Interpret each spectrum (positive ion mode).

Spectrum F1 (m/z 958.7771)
83.0862,9 [C6H11+]
85.1018,34 [C6H13+]
87.0447,9 [C4H7O2+]
89.0603,100
97.1017,12 [C7H13+]
111.1172,7 [C8H15+]
117.0913,10 [C6H13O2+]
131.1069,16 [C7H15O2+]
177.1123,9
313.3101,15 [C20H41O2+]
Interpretation: C51H108NO14+; most likely C51H104O14 as [M+NH4]+. No structure assigned. Eluted at 735 s.

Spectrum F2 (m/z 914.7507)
83.0862,43 [C6H11+]
85.1018,100 [C6H13+]
87.0447,17 [C4H7O2+]
89.0603,79
97.1017,65 [C7H13+]
111.1172,38 [C8H15+]
117.0914,34 [C6H13O2+]
175.1330,20 [C9H19O3+]
269.2841,17 [C18H37O+]
357.3365,30 [C22H45O3+]
Interpretation: C49H104NO13+; most likely C49H100O13 as [M+NH4]+. No structure assigned. Eluted at 736 s.

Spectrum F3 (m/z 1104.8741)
83.0862,12 [C6H11+]
85.1019,41 [C6H13+]
87.0447,11 [C4H7O2+]
89.0604,100
97.1018,16 [C7H13+]
111.1173,9 [C8H15+]
117.0914,21 [C6H13O2+]
131.1069,10 [C7H15O2+]
133.0862,11
177.1124,13
Interpretation: Tentative composition C58H122NO17+. Eluted at 737 s.

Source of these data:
Sample origin: Mus musculus
MS platform: Q Exactive
Preparation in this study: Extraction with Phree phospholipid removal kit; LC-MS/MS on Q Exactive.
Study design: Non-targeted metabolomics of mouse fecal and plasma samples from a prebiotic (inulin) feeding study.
Treatment: inulin prebiotic
Extract: Phree phospholipid removal kit
Material: feces
Dataset: Plasma and Fecal Samples
Tags: metabolomics, plasma
